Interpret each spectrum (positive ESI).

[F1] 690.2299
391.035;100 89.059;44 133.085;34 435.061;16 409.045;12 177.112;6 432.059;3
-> Small ions: 133.085 C6H13O3+, 89.059 C4H9O2+. Possible markers: 133.085 (polyethylene glycol unit), 89.059 (polyethylene glycol unit). RT = 9.0 min

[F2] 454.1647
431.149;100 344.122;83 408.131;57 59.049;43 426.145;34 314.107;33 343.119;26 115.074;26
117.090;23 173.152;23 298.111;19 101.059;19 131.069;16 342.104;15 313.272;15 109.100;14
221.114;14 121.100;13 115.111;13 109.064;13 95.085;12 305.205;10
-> Small ions: 115.111 C7H15O+, 109.100 C8H13+, 59.049 C3H7O+. RT = 9.1 min

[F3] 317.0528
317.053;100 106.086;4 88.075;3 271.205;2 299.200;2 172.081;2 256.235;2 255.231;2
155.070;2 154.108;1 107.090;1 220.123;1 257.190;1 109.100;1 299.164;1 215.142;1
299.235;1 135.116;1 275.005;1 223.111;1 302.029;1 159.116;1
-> Mass differences fit C3H6 to 275.005. Small ions: 155.070 C8H11O3+, 106.086 C4H12NO2+, 88.075 C4H10NO+. RT = 9.4 min

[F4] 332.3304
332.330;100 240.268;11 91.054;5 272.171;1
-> [M]+ of C23H42N; probably Benzyl-dimethyl-tetradecylammonium, CCCCCCCCCCCCCC[N+](C)(C)Cc1ccccc1 or a near isomer. Likely class: Benzene and substituted derivatives. (p = 0.83). RT = 9.4 min.
Structure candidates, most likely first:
- Benzyl-dimethyl-tetradecylammonium, CCCCCCCCCCCCCC[N+](C)(C)Cc1ccccc1 as [M]+: 48%
- N-benzyl-14-methylpentadecan-1-amine, CC(C)CCCCCCCCCCCCCNCc1ccccc1 as [M+H]+: 9%
- N-benzylhexadecan-1-amine, CCCCCCCCCCCCCCCCNCc1ccccc1 as [M+H]+: 4%
- other: 39%

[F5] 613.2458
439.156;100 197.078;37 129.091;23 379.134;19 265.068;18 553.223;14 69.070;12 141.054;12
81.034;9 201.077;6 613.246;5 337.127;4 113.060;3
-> Mass differences fit C2H4O2 to 553.223. Small ions: 141.054 C7H9O3+, 129.091 C7H13O2+, 69.070 C5H9+. RT = 9.6 min

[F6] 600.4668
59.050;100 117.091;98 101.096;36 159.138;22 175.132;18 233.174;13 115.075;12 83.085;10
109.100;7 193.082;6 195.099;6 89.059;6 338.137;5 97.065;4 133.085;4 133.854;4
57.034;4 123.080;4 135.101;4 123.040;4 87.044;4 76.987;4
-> Fragments: 117.091 C6H13O2+, 59.050 C3H7O+. Likely formula C30H62O10 ([M+NH4]+, ion C30H66NO10+). Likely class: Organooxygen compounds. (p = 0.88). RT = 9.7 min

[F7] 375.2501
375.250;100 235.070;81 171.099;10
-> The ion is C21H36NaO4+. Another ion of the same compound would help confirm this. RT = 9.7 min

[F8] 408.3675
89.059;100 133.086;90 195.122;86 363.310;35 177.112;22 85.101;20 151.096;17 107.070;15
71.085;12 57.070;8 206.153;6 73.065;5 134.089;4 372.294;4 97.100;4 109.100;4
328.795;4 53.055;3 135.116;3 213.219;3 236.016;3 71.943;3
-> Mass differences fit C2H7N to 363.310. [M+NH4]+ of C22H46O5; a weak lead is 2-[2-[2-(2-tetradecoxyethoxy)ethoxy]ethoxy]ethanol, CCCCCCCCCCCCCCOCCOCCOCCOCCO or something close to it. Likely class: Organooxygen compounds. (p = 0.68). RT = 10.2 min.
Structure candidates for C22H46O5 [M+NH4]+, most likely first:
- 2-[2-[2-(2-tetradecoxyethoxy)ethoxy]ethoxy]ethanol, CCCCCCCCCCCCCCOCCOCCOCCOCCO: 68%
- other: 32%

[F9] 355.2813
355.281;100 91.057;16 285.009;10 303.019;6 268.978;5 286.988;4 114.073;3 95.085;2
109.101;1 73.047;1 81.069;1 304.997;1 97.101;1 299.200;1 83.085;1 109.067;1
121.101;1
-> The ion is C19H40NaO4+. Another ion of the same compound would help confirm this. RT = 10.2 min

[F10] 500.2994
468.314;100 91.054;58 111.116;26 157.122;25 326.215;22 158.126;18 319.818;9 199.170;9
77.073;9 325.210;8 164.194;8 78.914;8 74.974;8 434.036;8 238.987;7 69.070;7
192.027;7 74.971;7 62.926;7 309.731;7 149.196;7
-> The ion is C29H42NO6+. This scan alone may not settle the call. RT = 10.4 min

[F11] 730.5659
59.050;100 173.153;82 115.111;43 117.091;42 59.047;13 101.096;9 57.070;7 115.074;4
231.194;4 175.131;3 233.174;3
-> Assigned ions: 173.153 C10H21O2+, 117.091 C6H13O2+, 115.111 C7H15O+, 101.096 C6H13O+, 59.050 C3H7O+, 57.070 C4H9+. [M+NH4]+ of C37H76O12; a weak lead is CCCCOCC(C)OCC(C)OCC(C)OCC(C)OCC(C)OCC(C)OCC(C)OCC(C)OCC(C)OCC(C)OCC(C)O or something close to it. Likely class: Organooxygen compounds. (p = 0.50). RT = 10.5 min.
Structure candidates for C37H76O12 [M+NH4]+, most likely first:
- CCCCOCC(C)OCC(C)OCC(C)OCC(C)OCC(C)OCC(C)OCC(C)OCC(C)OCC(C)OCC(C)OCC(C)O: 34%
- CCCCOC(C)COC(C)COC(C)COC(C)COC(C)COC(C)COC(C)COC(C)COC(C)COC(C)COC(C)CO: 23%
- CCCCOCCCOCCCOCCCOCCCOCCCOCCCOCCCOCCCOCCCOCCCOCCCO: 4%
- other: 39%

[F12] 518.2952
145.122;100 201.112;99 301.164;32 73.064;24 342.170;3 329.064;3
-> Tentative composition C25H44NO10+. (p = 0.65). RT = 10.6 min.
Structure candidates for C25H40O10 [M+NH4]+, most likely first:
- CC(C)C1OC(=O)C(C(C)C)OC(=O)C(C(C)C)OC(=O)C(C(C)C)OC(=O)C(C(C)C)OC1=O (in silico): 16%
- other: 84%

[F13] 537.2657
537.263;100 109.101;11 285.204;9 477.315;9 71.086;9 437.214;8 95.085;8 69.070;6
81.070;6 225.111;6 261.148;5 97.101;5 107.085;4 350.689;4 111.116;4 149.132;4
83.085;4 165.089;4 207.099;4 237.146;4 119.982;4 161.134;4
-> Main product ions: 437.214 C21H34NaO8+, 109.101 C8H13+, 71.086 C5H11+. Tentative composition C26H42NaO10+. (p = 0.59). RT = 10.7 min

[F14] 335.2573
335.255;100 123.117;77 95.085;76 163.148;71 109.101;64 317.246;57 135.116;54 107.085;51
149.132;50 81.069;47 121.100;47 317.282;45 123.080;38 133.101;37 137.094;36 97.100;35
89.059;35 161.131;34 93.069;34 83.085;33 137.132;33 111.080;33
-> Mass differences fit H2O to 317.246. Likely formula C21H34O3 ([M+H]+, ion C21H35O3+). (p = 0.78). RT = 10.8 min

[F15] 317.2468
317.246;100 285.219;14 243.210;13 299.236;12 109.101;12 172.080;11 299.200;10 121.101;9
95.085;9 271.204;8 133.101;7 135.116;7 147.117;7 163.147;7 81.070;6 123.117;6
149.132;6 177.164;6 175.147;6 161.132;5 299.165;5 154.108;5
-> Mass differences fit H2O to 299.236, CH4O to 285.219, C2H6O to 271.204. The ion is C21H33O2+. (p = 0.99). RT = 10.8 min

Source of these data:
Source given for the study: environmental samples
Acquired on: LTQ Orbitrap Elite
Material: sea spray aerosol on filter
Title: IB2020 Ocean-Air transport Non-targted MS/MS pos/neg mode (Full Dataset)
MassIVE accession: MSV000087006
